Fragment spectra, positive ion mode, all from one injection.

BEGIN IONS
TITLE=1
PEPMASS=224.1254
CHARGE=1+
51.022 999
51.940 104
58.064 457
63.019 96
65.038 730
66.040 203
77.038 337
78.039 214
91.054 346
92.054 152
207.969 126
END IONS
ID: Tentative composition C12H18NO3+. This scan alone may not settle the call. (p = 0.89). RT = 0.2 min.
Fragment ions: m/z 51.022 C4H3+ (loss of C8H15NO3) | m/z 58.064 C3H8N+ (loss of C9H10O3) | m/z 65.038 C5H5+ (loss of C7H13NO3) | m/z 77.038 C6H5+ (loss of C6H13NO3) | m/z 91.054 C7H7+ (loss of C5H11NO3)

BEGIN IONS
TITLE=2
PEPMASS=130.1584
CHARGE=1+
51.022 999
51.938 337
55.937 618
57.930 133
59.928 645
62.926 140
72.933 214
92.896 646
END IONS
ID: Tentative composition C8H20N+. Much of the strong signal is not assigned to this ion. RT = 0.2 min

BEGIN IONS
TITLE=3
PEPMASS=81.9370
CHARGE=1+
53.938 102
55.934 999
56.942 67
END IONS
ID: Reads as inorganic or metal-containing ion. (p = 0.80). RT = 0.3 min

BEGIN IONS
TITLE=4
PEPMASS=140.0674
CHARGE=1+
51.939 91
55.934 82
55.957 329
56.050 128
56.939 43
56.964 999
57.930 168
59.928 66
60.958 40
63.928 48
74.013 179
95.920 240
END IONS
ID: Composition C5H11NNaO2+; not identified further. Another ion of the same compound would help confirm this. Much of the strong signal is not assigned to this ion. RT = 0.3 min

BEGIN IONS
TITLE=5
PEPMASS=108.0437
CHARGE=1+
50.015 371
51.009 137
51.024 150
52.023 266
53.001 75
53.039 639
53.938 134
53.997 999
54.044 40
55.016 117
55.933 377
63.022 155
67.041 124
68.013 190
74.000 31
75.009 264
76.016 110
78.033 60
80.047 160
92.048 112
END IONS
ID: Ion C6H6NO+, likely [M+H]+ of C6H5NO; structure open. (p = 0.87). RT = 0.5 min.
Fragment ions: m/z 51.024 C4H3+ (loss of C2H3NO) | m/z 53.001 C3HO+ (loss of C3H5N) | m/z 53.039 C4H5+ (loss of C2HNO) | m/z 53.997 C2NO+ (loss of C4H6) | m/z 63.022 C5H3+ (loss of CH3NO) | m/z 68.013 C3H2NO+ (loss of C3H4) | m/z 78.033 C5H4N+ (loss of CH2O)

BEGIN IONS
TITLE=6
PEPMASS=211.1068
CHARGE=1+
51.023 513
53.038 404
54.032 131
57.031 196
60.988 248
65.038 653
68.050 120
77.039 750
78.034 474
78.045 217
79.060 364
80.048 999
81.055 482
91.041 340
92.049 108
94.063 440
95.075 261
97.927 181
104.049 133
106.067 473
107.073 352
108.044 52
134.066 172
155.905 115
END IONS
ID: Tentative composition C10H15N2O3+. (p = 0.68). RT = 0.5 min.
Fragment ions: m/z 51.023 C4H3+ (loss of C6H12N2O3) | m/z 53.038 C4H5+ (loss of C6H10N2O3) | m/z 65.038 C5H5+ (loss of C5H10N2O3) | m/z 68.050 C4H6N+ (loss of C6H9NO3) | m/z 77.039 C6H5+ (loss of C4H10N2O3) | m/z 78.034 C5H4N+ (loss of C5H11NO3) | m/z 80.048 C5H6N+ (loss of C5H9NO3) | m/z 92.049 C6H6N+ (loss of C4H9NO3) | m/z 104.049 C7H6N+ (loss of C3H9NO3) | m/z 108.044 C6H6NO+ (loss of C4H9NO2)

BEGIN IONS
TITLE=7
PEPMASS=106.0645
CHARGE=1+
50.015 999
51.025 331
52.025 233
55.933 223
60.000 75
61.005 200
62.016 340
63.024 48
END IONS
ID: Tentative composition C7H8N+. (p = 0.85). RT = 0.5 min.
Fragment ions: m/z 63.024 C5H3+ (loss of C2H5N)

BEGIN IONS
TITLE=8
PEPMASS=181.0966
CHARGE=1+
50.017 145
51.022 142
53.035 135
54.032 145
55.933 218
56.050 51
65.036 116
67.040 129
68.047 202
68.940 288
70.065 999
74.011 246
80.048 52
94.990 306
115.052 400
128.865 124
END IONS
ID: Composition C9H13N2O2+; not identified further. This scan alone may not settle the call. RT = 0.6 min

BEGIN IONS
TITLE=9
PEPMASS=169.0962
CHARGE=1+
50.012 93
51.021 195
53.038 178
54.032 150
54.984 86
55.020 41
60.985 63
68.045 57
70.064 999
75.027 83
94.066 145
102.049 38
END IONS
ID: Ion C8H13N2O2+, likely [M+H]+ of C8H12N2O2; structure open. This scan alone may not settle the call. (p = 0.90). RT = 0.6 min.
Chance of each structure for C8H14N2O3 [M+H-H2O]+: Alanyl-proline, CC(N)C(=O)N1CCCC1C(=O)O: 0.17 | something else: 0.83
Fragment ions: m/z 53.038 C4H5+ (loss of C4H8N2O2) | m/z 54.032 C3H4N+ (loss of C5H9NO2) | m/z 70.064 C4H8N+ (loss of C4H5NO2) | m/z 94.066 C6H8N+ (loss of C2H5NO2)

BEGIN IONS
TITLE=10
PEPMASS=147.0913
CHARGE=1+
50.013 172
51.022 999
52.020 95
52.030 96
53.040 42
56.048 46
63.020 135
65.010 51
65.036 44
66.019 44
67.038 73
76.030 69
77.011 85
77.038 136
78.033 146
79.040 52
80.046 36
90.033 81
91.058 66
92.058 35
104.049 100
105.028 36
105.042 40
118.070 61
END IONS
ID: [M+H]+ of C9H10N2; best candidate, uncertain: Dimethylbenzimidazole, Cc1cc2nc[nH]c2cc1C. (p = 0.50). RT = 0.7 min.
Chance of each structure for C9H10N2 [M+H]+: Dimethylbenzimidazole, Cc1cc2nc[nH]c2cc1C: 0.50 | 1,3-Dimethylpyrrolo[1,2-a]pyrazine, Cc1cn2cccc2c(C)n1: 0.06 | 3,4-Dimethylpyrrolo[1,2-a]pyrazine, Cc1ncc2cccn2c1C: 0.05 | something else: 0.39
Fragment ions: m/z 51.022 C4H3+ (loss of C5H8N2) | m/z 56.048 C3H6N+ (loss of C6H5N) | m/z 77.038 C6H5+ (loss of C3H6N2) | m/z 78.033 C5H4N+ (loss of C4H7N) | m/z 90.033 C6H4N+ (loss of C3H7N) | m/z 104.049 C7H6N+ (loss of C2H5N)

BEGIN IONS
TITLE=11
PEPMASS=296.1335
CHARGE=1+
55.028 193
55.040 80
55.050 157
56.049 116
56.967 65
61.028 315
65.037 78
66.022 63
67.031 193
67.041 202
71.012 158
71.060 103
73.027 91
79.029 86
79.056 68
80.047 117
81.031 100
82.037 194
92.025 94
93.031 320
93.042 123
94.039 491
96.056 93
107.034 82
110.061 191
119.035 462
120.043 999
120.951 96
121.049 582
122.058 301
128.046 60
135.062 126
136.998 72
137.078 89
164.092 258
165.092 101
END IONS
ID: Likely N6,N6-Dimethyladenosine, CN(C)c1ncnc2c1ncn2C1OC(CO)C(O)C1O (C12H17N5O4, [M+H]+). (p = 0.80). RT = 0.7 min.
Chance of each structure for C12H17N5O4 [M+H]+: N6,N6-Dimethyladenosine, CN(C)c1ncnc2c1ncn2C1OC(CO)C(O)C1O: 0.80 | something else: 0.20
Fragment ions: m/z 55.028 C2H3N2+ | m/z 56.049 C3H6N+ | m/z 61.028 C2H5O2+ | m/z 65.037 C5H5+ | m/z 71.012 C3H3O2+ | m/z 71.060 C3H7N2+ | m/z 79.029 C4H3N2+ | m/z 94.039 C4H4N3+ | m/z 96.056 C4H6N3+ | m/z 110.061 C6H8NO+ (loss of C6H10N4O3) | m/z 119.035 C5H3N4+ (loss of C7H15NO4) | m/z 128.046 C4H6N3O2+ (loss of C8H12N2O2)

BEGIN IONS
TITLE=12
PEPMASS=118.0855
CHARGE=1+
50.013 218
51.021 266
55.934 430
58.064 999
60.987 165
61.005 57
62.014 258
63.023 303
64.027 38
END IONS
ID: Tentative composition C5H12NO2+. RT = 0.8 min

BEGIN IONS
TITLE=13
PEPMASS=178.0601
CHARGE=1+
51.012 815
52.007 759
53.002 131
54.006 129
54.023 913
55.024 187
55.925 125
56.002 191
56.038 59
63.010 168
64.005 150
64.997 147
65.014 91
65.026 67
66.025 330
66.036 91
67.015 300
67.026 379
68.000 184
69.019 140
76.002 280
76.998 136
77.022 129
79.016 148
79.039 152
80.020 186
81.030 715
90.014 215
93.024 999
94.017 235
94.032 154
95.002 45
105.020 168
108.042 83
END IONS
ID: Tentative composition C8H8N3O2+. This scan alone may not settle the call. Much of the strong signal is not assigned to this ion. RT = 0.8 min

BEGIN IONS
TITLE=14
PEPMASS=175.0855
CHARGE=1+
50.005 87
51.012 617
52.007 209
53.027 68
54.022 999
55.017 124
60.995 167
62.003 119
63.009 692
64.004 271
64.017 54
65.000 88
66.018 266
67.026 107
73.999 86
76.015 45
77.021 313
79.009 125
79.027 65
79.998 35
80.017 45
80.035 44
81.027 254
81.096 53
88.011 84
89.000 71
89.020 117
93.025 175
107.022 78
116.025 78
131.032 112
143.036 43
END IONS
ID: Ion C10H11N2O+, likely [M+H]+ of C10H10N2O; structure open. This scan alone may not settle the call. (p = 0.83). RT = 0.8 min.
Fragment ions: m/z 55.017 C3H3O+ (loss of C7H8N2) | m/z 62.003 C4N+ (loss of C6H11NO) | m/z 64.017 C4H2N+ (loss of C6H9NO) | m/z 65.000 C4HO+ (loss of C6H10N2) | m/z 107.022 C5H3N2O+ (loss of C5H8)

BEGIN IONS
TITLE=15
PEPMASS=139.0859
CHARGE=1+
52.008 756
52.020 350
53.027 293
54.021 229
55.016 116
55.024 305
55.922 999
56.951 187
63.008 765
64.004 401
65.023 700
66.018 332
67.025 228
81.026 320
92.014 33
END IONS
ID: Tentative composition C7H11N2O+. This scan alone may not settle the call. Much of the strong signal is not assigned to this ion. RT = 0.8 min

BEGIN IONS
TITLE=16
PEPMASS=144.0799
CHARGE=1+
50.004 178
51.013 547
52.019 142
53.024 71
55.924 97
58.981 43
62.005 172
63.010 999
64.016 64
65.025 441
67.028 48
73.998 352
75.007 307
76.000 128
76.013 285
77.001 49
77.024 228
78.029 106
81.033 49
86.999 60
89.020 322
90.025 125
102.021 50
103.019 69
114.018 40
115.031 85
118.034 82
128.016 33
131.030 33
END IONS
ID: Composition C10H10N+; not identified further. This scan alone may not settle the call. Much of the strong signal is not assigned to this ion. RT = 0.8 min

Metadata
Organism: Antarctic bacteria
Instrument: Agilent QTOF
Sample metadata: treatment: lipopolysaccharide (LPS); medium: YES
Title: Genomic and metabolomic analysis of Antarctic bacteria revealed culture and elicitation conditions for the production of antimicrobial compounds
Keywords: Metabolome, Antarctic, Bacteria
